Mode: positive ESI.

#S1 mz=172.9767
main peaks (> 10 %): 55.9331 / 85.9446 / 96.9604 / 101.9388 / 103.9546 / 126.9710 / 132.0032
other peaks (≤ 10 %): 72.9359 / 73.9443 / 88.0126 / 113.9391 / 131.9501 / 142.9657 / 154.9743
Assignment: Reads as inorganic or metal-containing ion. Estimated probability 0.80. RT 0.0 min.

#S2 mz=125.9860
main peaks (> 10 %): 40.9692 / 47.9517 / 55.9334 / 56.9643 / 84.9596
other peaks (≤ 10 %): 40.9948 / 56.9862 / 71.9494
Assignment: Reads as inorganic or metal-containing ion. Estimated probability 0.80. RT 0.2 min.

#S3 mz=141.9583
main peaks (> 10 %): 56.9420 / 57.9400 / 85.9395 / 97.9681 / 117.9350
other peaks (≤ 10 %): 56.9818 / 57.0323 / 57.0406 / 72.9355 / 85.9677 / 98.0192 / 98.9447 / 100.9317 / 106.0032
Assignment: Reads as inorganic or metal-containing ion. Estimated probability 0.80. RT 0.2 min.

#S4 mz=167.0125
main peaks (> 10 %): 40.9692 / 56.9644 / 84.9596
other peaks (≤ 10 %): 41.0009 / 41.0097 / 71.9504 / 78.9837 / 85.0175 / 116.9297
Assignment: Reads as inorganic or metal-containing ion. Estimated probability 0.80. RT 0.2 min.

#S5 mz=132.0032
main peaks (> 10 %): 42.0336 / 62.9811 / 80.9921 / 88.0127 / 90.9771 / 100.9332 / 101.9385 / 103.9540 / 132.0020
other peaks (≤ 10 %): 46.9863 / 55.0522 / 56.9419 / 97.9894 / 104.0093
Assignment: Reads as inorganic or metal-containing ion. This scan alone may not settle the call. Estimated probability 0.78. RT 0.3 min.

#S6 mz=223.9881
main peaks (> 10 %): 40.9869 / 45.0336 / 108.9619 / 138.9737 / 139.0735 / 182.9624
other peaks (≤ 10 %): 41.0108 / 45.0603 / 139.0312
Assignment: Reads as inorganic or metal-containing ion. Estimated probability 0.80. RT 0.4 min.

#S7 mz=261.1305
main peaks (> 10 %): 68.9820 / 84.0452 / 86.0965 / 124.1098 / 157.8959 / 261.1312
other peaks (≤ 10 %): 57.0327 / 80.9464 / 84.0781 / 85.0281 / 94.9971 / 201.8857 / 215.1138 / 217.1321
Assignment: By mass alone: 86.0965 C5H12N+, 57.0327 C3H5O+. Formula: undetermined. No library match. RT 0.7 min.

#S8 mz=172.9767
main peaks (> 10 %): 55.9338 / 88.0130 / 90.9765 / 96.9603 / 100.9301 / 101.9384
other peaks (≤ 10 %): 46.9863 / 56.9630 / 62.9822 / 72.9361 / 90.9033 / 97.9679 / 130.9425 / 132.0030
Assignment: Reads as inorganic or metal-containing ion. Estimated probability 0.80. RT 0.9 min.

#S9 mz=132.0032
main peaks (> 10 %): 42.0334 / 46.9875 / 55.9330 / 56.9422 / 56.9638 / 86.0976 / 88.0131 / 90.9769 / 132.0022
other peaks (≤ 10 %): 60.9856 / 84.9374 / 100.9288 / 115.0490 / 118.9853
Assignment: Probably not a sample metabolite as such: salt cluster ion, C3H4NO2Na2+. This scan alone may not settle the call. Estimated probability 0.95. RT 1.0 min.

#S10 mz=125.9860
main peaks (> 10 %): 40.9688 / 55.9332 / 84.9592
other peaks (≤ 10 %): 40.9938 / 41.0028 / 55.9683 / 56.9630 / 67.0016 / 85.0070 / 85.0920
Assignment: Reads as inorganic or metal-containing ion. Estimated probability 0.80. RT 1.0 min.

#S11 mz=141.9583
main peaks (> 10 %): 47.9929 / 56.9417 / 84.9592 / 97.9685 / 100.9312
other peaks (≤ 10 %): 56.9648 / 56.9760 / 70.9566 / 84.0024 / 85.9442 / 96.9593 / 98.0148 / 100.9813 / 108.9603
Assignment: Reads as inorganic or metal-containing ion. Estimated probability 0.80. RT 1.0 min.

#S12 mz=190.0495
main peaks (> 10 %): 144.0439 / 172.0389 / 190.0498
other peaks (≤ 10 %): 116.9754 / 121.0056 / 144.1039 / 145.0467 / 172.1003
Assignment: Likely Kynurenic acid, O=C(O)c1cc(=O)c2ccccc2[nH]1 (C10H7NO3, [M+H]+). Estimated probability 0.78. RT 1.2 min.
Peak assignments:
  144.0439: C9H6NO+ (CH2O2 lost)
  172.0389: C10H6NO2+ (H2O lost)
  190.0498: C10H8NO3+ precursor
Ranked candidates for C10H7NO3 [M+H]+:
  78% Kynurenic acid, O=C(O)c1cc(=O)c2ccccc2[nH]1
  4% 8-hydroxy-2-quinolinecarboxylic acid, O=C(O)c1ccc2cccc(O)c2n1
  18% not listed

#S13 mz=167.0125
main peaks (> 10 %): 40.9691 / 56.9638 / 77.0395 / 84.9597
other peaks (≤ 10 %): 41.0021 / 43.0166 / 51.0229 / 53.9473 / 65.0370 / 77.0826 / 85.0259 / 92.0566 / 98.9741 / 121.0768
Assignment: Reads as inorganic or metal-containing ion. Estimated probability 0.80. RT 1.3 min.

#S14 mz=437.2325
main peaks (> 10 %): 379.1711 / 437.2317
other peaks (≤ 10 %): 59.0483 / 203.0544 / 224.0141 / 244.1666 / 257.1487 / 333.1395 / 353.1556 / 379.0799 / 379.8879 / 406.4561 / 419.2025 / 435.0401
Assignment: Ion formula probably C18H38NaO10+. This ion alone may not settle the call. RT 1.4 min.

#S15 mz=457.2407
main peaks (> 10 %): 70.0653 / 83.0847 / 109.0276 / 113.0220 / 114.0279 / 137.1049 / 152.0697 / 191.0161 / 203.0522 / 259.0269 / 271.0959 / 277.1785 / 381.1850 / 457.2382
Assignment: Neutral losses: C6H12O6 to 277.1785. By mass alone: 83.0847 C6H11+, 70.0653 C4H8N+. Formula: undetermined. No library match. RT 1.4 min.

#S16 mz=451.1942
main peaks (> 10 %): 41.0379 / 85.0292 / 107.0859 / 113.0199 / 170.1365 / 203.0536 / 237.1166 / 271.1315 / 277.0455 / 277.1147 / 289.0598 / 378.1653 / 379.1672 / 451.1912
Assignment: Ion formula probably C21H32NaO9+. This scan alone may not settle the call. Estimated probability 0.73. RT 1.4 min.
Peak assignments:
  41.0379: C3H5+
  85.0292: C4H5O2+
  107.0859: C8H11+
  113.0199: C3H6NaO3+
  203.0536: C8H11O6+
  271.1315: C15H20NaO3+
  451.1912: C21H32NaO9+ precursor

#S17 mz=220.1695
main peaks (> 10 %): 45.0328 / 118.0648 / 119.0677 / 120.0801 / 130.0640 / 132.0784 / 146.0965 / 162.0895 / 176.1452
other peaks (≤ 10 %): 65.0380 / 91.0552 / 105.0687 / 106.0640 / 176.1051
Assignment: C14H22NO+; most likely C14H21NO as [M+H]+. No structure assigned. This scan alone may not settle the call. Estimated probability 0.71. RT 1.4 min.
Peak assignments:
  45.0328: C2H5O+
  65.0380: C5H5+
  105.0687: C8H9+
  106.0640: C7H8N+
  118.0648: C8H8N+
  120.0801: C8H10N+
  146.0965: C10H12N+ (C4H10O lost)

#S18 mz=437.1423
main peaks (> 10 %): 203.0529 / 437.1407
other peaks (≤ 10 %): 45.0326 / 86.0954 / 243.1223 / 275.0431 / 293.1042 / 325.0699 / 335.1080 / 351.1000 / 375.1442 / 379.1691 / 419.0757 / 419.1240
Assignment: By mass alone: 86.0954 C5H12N+, 45.0326 C2H5O+. Formula: undetermined. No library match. RT 1.5 min.

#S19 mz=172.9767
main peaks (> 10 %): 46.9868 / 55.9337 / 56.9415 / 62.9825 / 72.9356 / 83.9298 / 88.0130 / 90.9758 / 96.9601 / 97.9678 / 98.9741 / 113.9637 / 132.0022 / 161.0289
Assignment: Reads as inorganic or metal-containing ion. Estimated probability 0.80. RT 1.5 min.

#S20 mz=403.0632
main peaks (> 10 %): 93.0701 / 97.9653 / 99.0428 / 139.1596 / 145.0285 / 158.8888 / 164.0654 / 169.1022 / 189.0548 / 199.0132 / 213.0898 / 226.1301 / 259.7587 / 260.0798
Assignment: C17H16NaO10+; most likely C17H16O10 as [M+Na]+. No structure assigned. This scan alone may not settle the call. Estimated probability 0.91. RT 1.6 min.
Peak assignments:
  93.0701: C7H9+
  99.0428: C5H7O2+
  145.0285: C9H5O2+
  189.0548: C11H9O3+
  213.0898: C14H13O2+

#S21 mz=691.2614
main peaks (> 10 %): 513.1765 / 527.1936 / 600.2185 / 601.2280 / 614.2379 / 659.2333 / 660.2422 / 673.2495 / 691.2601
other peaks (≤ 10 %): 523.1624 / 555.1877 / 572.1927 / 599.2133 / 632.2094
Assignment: Neutral losses: H2O to 673.2495, CH4O to 659.2333. Tentative formulas, best first: C38H40N2NaO9+, score 0.56; C35H39N4O11+, score 0.21. Top candidate: [M+Na]+ of C38H40N2O9. Under C38H40N2NaO9+: assigned ions: 673.2495 C38H38N2NaO8+, 659.2333 C37H36N2NaO8+, 513.1765 C31H26N2NaO4+. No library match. RT 1.6 min.

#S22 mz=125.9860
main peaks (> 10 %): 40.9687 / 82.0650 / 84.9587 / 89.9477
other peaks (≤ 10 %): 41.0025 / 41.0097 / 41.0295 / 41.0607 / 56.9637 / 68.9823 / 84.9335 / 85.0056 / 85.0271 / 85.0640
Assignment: Reads as inorganic or metal-containing ion. Estimated probability 0.80. RT 1.6 min.

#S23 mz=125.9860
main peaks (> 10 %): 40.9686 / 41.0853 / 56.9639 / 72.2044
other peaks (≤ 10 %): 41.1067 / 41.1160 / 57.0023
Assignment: Reads as inorganic or metal-containing ion. This scan alone may not settle the call. Estimated probability 0.58. RT 1.6 min.

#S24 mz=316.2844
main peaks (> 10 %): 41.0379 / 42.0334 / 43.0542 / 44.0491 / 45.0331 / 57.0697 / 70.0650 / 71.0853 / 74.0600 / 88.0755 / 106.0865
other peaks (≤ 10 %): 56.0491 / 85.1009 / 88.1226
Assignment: C18H38NO3+; most likely C18H37NO3 as [M+H]+. No structure assigned. Estimated probability 0.77. RT 1.7 min.
Peak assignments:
  41.0379: C3H5+
  42.0334: C2H4N+
  43.0542: C3H7+
  44.0491: C2H6N+
  45.0331: C2H5O+
  56.0491: C3H6N+
  57.0697: C4H9+
  70.0650: C4H8N+
  71.0853: C5H11+
  74.0600: C3H8NO+
  85.1009: C6H13+
  88.0755: C4H10NO+
  106.0865: C4H12NO2+

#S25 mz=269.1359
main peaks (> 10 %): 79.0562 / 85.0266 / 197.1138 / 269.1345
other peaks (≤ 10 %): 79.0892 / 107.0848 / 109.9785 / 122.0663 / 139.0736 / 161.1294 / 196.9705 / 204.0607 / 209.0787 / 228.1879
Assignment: C12H22NaO5+; most likely C12H22O5 as [M+Na]+. No structure assigned. This ion alone may not settle the call. Estimated probability 0.88. RT 1.7 min.
Peak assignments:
  85.0266: C2H6NaO2+
  107.0848: C8H11+
  139.0736: C6H12NaO2+
  197.1138: C9H18NaO3+ (C3H4O2 lost)
  209.0787: C9H14NaO4+ (C3H8O lost)
  269.1345: C12H22NaO5+ precursor

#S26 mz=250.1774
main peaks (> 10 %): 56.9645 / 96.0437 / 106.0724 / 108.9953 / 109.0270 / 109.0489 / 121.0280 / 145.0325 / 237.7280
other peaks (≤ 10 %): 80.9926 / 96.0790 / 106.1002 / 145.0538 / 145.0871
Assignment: Ion formula C13H25NNaO2+; adduct and structure open. This ion alone may not settle the call. Much of the strong signal is not assigned to this ion. RT 1.9 min.

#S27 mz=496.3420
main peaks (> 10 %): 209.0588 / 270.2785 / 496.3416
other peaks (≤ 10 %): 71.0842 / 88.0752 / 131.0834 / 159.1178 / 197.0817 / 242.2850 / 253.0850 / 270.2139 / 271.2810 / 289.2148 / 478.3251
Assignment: C31H46NO4+; most likely C31H45NO4 as [M+H]+. No structure assigned. This scan alone may not settle the call. Estimated probability 0.78. RT 2.0 min.
Peak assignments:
  88.0752: C4H10NO+
  209.0588: C14H9O2+
  270.2785: C17H36NO+
  496.3416: C31H46NO4+ precursor

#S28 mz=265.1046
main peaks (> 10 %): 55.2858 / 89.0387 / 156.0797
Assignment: Ion formula probably C12H18NaO5+. This scan alone may not settle the call. Much of the strong signal is not assigned to this ion. RT 2.0 min.

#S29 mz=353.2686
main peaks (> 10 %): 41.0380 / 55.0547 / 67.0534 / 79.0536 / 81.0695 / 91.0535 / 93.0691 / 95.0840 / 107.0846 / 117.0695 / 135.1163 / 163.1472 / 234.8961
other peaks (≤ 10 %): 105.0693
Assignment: Likely the lipid MG 18:3 (C21H36O4, [M+H]+). Estimated probability 0.76. RT 2.0 min.
Peak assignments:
  41.0380: C3H5+
  55.0547: C4H7+
  67.0534: C5H7+
  79.0536: C6H7+
  81.0695: C6H9+
  91.0535: C7H7+
  93.0691: C7H9+
  105.0693: C8H9+
  107.0846: C8H11+
  117.0695: C9H9+
  135.1163: C10H15+
  163.1472: C12H19+

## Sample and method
Organism: Thapsia garganica
Preparation in this study: Tissues snap frozen, stored at -20C, extracted and analysed by LC-MS on an Agilent 6545 Q-TOF.
Title: Thapsia Chemical Defense
